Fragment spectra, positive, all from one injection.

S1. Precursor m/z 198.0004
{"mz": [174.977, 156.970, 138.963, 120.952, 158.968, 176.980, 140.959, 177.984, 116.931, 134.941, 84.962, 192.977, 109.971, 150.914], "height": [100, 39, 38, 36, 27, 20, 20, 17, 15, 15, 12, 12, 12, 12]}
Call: Reads as inorganic or metal-containing ion. A better scan would help confirm this. RT 2.1 min.

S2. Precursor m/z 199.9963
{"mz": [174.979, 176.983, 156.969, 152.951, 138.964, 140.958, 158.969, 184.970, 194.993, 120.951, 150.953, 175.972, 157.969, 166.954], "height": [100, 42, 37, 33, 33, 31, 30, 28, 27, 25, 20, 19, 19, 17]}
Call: Reads as inorganic or metal-containing ion. A better scan would help confirm this. RT 2.4 min.

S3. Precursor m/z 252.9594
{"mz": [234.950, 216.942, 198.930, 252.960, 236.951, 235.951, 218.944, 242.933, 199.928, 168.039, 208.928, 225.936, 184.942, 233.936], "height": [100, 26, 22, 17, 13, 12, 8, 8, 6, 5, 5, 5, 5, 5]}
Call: Reads as inorganic or metal-containing ion. RT 2.4 min.

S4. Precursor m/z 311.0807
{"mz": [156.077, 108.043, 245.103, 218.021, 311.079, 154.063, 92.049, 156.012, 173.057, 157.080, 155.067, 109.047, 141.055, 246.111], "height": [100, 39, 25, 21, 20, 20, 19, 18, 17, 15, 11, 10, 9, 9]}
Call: Likely Sulfadimethoxine, COc1cc(NS(=O)(=O)c2ccc(N)cc2)nc(OC)n1 (C12H14N4O4S, [M+H]+). Class: Benzene and substituted derivatives. RT 3.9 min.
Peaks:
- 92.049 = C6H6N+
- 108.043 = C6H6NO+
- 141.055 = C7H9O3+
- 156.012 = C6H6NO2S+
- 156.077 = C6H10N3O2+
- 245.103 = C12H13N4O2+ (loss of H2O2S)
- 311.079 = C12H15N4O4S+ precursor
Structure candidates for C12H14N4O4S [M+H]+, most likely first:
- Sulfadimethoxine, COc1cc(NS(=O)(=O)c2ccc(N)cc2)nc(OC)n1 (75%)
- sulphamoprine, COc1cc(OC)nc(NS(=O)(=O)c2ccc(N)cc2)n1 (9%)
- Sulfadoxine, COc1ncnc(NS(=O)(=O)c2ccc(N)cc2)c1OC (5%)
- something else (11%)

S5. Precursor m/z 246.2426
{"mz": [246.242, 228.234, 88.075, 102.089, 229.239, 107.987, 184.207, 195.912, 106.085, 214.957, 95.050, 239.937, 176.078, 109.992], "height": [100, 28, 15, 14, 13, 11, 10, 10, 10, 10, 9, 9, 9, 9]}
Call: Tentative composition C14H32NO2+. RT 4.6 min.

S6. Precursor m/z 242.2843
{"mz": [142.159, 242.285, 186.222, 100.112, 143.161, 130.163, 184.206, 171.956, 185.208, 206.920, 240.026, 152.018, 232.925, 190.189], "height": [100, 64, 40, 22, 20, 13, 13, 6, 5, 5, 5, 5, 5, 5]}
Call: The ion is C16H36N+. Class: Organonitrogen compounds. A better scan would help confirm this. RT 4.8 min.
Peaks:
- 100.112 = C6H14N+
- 142.159 = C9H20N+
- 184.206 = C12H26N+ (loss of C4H10)
- 186.222 = C12H28N+ (loss of C4H8)
- 242.285 = C16H36N+ precursor

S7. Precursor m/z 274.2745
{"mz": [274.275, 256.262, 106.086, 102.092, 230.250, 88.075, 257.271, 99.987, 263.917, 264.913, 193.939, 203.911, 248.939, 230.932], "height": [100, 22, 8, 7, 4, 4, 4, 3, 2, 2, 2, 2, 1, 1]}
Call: Ion C16H36NO2+, likely [M+H]+ of C16H35NO2; structure open. RT 5.3 min.
Peaks:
- 88.075 = C4H10NO+
- 102.092 = C5H12NO+
- 106.086 = C4H12NO2+
- 230.250 = C14H32NO+ (loss of C2H4O)
- 256.262 = C16H34NO+ (loss of H2O)
- 274.275 = C16H36NO2+ precursor
Structure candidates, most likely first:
- Lauryldiethanolamine, CCCCCCCCCCCCN(CCO)CCO as [M+H]+ (36%)
- Palmitic acid, CCCCCCCCCCCCCCCC(=O)O as [M+NH4]+ (10%)
- something else (54%)

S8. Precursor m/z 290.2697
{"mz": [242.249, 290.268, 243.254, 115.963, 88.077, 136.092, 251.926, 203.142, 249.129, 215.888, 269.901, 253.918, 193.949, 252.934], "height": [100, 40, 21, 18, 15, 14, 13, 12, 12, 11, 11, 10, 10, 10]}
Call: Tentative composition C16H36NO3+. RT 5.3 min.

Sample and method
Instrument: maXis
Study design: Fecal metabolomics of young male mice given human milk oligosaccharides or related oligosaccharides (2FL, 3SL, 6SL, GOS, pooled HMO) in drinking water. Feces were sampled before, during and after treatment to follow the metabolic effect over time.
This injection: method: C18 reverse phase, positive ESI LC-MS/MS; run type: blank
